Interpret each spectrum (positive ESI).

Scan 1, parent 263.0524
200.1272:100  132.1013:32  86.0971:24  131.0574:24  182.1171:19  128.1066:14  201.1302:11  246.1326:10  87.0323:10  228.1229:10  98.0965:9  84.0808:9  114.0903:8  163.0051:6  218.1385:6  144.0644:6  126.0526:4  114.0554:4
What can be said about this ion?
Small ions: 84.0808 C5H10N+. Retention 23 s.

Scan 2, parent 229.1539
142.0857:100[C7H12NO2+]  229.1542:82[C11H21N2O3+ (precursor)]  70.0661:19  114.0546:10[C5H8NO2+]  96.0808:8[C6H10N+]  182.0268:7  143.0892:5  124.0750:5[C7H10NO+]  170.0798:5  114.0909:4[C6H12NO+]
Best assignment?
[M]+ of C11H21N2O3; best candidate, uncertain: Tmap, CC(C(=O)N1CCCC1C(=O)[O-])[N+](C)(C)C. A better scan would help confirm this. Retention 24 s.
Chance of each structure for C11H20N2O3 [M]+: Tmap, CC(C(=O)N1CCCC1C(=O)[O-])[N+](C)(C)C, p=56% | not listed, p=44%

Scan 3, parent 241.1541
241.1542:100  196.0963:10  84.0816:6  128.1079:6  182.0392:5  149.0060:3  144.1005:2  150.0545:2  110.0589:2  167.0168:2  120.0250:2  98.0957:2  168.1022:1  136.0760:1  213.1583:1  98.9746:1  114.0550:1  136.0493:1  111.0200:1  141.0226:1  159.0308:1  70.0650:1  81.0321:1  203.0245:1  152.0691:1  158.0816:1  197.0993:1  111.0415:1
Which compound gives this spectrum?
Tentative composition C12H21N2O3+. A better scan would help confirm this. Retention 25 s.

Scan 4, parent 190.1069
85.0650:100[C5H9O+]  84.0817:41  102.0910:30[C5H12NO+]  148.0966:19[C6H14NO3+]  144.1039:13  67.0548:12[C5H7+]  112.0753:11[C6H10NO+]  188.0366:9  95.0501:8  98.9827:7  162.0523:6  84.0175:6  167.0238:6  145.0163:5  142.0476:5  149.0107:5  157.0201:5  147.0098:5  90.9479:5  86.0684:5  100.0752:5[C5H10NO+]  116.9884:5  170.0265:5  139.0059:4  96.0793:4  143.0038:4  101.0085:4  93.0196:4
What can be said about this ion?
Composition C8H16NO4+; not identified further. A better scan would help confirm this. Retention 27 s.

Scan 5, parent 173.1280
114.0908:100[C6H12NO+ (*CCCCNC(C)=O)]  72.0818:30  165.0690:15  91.0547:12[C7H7+]  115.0935:11  79.0555:9  131.1193:9  127.0681:9  105.0437:7  110.9756:6  112.9927:6  84.9596:6
What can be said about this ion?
Likely N-(4-acetamidobutyl)acetamide, CC(=O)NCCCCNC(C)=O (C8H16N2O2, [M+H]+). A better scan would help confirm this. Retention 29 s.
Chance of each structure for C8H16N2O2 [M+H]+: N-(4-acetamidobutyl)acetamide, CC(=O)NCCCCNC(C)=O, p=73% | not listed, p=27%

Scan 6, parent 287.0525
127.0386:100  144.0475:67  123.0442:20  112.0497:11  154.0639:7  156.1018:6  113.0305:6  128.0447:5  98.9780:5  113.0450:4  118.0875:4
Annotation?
Small ions: 123.0442 C7H7O2+, 112.0497 C4H6N3O+. Retention 29 s.

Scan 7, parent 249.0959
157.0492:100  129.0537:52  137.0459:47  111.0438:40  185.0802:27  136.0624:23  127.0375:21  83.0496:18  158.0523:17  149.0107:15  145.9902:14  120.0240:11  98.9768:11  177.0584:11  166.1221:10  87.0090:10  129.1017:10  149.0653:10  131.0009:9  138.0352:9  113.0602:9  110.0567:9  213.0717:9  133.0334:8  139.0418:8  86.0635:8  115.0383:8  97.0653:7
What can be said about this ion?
Losses from the precursor: CH2O2 + H2O to 185.0802. Small ions: 115.0383 C5H7O3+, 113.0602 C6H9O2+, 111.0438 C6H7O2+, 97.0653 C6H9O+, 83.0496 C5H7O+. Retention 29 s.

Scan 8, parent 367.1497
188.0701:100[C11H10NO2+]  230.0809:49[C13H12NO3+]  146.0600:34[C9H8NO+]  350.1231:12[C17H20NO7+]  189.0741:11  144.0800:10[C10H10N+]  205.0980:6  231.0833:6  120.0804:5[C8H10N+]  202.0868:5[C12H12NO2+]  156.0813:4[C11H10N+]
What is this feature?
Tentatively 1-beta-D-Glucopyranosyl-L-tryptophan, NC(Cc1cn(C2OC(CO)C(O)C(O)C2O)c2ccccc12)C(=O)O or a related isomer (C17H22N2O7, [M+H]+). Retention 32 s.
Chance of each structure for C17H22N2O7 [M+H]+: Tryptophan 2-C-mannoside, NC(Cc1c(C2OC(CO)C(O)C(O)C2O)[nH]c2ccccc12)C(=O)O, p=29% | 1-beta-D-Glucopyranosyl-L-tryptophan, NC(Cc1cn(C2OC(CO)C(O)C(O)C2O)c2ccccc12)C(=O)O, p=9% | NC(Cc1c[nH]c2ccccc12)C(=O)OC1C(O)OC(CO)C(O)C1O, p=4% | not listed, p=58%

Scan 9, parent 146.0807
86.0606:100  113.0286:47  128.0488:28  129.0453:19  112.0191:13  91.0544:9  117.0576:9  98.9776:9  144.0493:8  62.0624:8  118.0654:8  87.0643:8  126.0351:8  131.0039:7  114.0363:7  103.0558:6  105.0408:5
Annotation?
[M+H]+ of C6H11NO3; best candidate, uncertain: 4-acetamidobutanoate, CC(=O)NCCCC(=O)O. Retention 32 s.

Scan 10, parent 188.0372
188.0367:100[C7H10NO3S+ (precursor)]  170.0261:52[C7H8NO2S+]  152.0158:19[C7H6NOS+]  140.0150:13  112.0352:10  128.0519:9  157.0203:9  158.0262:8[C6H8NO2S+]  118.0649:8  146.0574:8  112.0244:8  171.0270:8  111.0135:8[C5H5NS+•]  91.0550:6[C7H7+]  149.0096:6  85.0123:5  139.0052:5  140.0700:5[C7H10NO2+]  93.0658:5  130.0863:5  131.0018:5  110.0728:4  86.0997:4  117.0623:4  98.9735:4
Best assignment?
Tentative composition C7H10NO3S+. The call may need more than this one scan. Retention 34 s.
Chance of each structure for C7H9NO3S [M+H]+: 5-(2-hydroxyethyl)-4-methyl-1,3-thiazole-2-carboxylic acid, Cc1nc(C(=O)O)sc1CCO, p=13% | not listed, p=87%

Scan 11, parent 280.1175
136.0755:100[C8H10NO+]  164.9853:33  214.1432:26  119.0483:25[C8H7O+]  91.0538:16[C7H7+]  134.9740:15  107.0481:14[C7H7O+]  234.1140:14  145.0737:14  149.0119:12  202.0478:11  159.0443:10[C10H7O2+]  120.0801:10[C8H10N+]  116.0682:10  144.0807:9[C10H10N+]  167.0230:9  131.0027:9  207.0538:8  146.0633:8  129.0308:7  152.0701:7[C8H10NO2+]  193.0555:7  87.0326:7  146.9751:7  165.0428:6  124.0751:6[C7H10NO+]  134.0700:6  137.0770:6
What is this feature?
Likely formula C14H17NO5 ([M+H]+, ion C14H18NO5+). Retention 39 s.

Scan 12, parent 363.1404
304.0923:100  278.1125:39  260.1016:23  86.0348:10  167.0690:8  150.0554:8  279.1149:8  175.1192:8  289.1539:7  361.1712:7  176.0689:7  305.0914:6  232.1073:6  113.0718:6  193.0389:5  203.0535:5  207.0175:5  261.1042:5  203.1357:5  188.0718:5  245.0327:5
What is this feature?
Unknown. Retention 40 s.

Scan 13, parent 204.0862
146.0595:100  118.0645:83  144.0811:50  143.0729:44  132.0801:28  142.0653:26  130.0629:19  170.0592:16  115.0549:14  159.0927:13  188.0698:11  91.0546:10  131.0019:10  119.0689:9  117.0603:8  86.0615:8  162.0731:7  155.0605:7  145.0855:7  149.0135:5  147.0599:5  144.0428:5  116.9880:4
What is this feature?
Tentative composition C8H14NO5+. The call may need more than this one scan. Much of the strong signal is not assigned to this ion. Retention 52 s.

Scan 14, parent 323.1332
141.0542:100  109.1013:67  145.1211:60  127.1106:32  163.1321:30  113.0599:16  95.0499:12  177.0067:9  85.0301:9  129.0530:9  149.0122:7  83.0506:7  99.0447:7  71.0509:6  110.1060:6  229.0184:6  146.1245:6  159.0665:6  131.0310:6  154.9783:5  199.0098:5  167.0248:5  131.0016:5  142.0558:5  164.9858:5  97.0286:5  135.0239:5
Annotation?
Small ions: 163.1321 C8H19O3+, 113.0599 C6H9O2+, 109.1013 C8H13+. Retention 54 s.

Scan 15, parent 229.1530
114.0908:100[C6H12NO+]  116.0688:14  155.0288:12  123.0236:11  135.0239:10  125.0205:10  131.0033:8  115.0933:8  137.0207:6  142.9834:6  167.0221:5  129.0009:5  115.0371:5  209.0609:5  149.0143:5  93.0205:5  149.0390:5  147.0246:4
Annotation?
Likely formula C11H20N2O3 ([M+H]+, ion C11H21N2O3+). Likely class: Carboxylic acids and derivatives. A better scan would help confirm this. Retention 65 s.

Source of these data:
Organism or sample type: Malus domestica
Mass spectrometer: maXis
Sample metadata: extract: methanol-water (4:1); method: maXis Impact, C18, positive; strain: Ribston Pippin; material: apple cider
MassIVE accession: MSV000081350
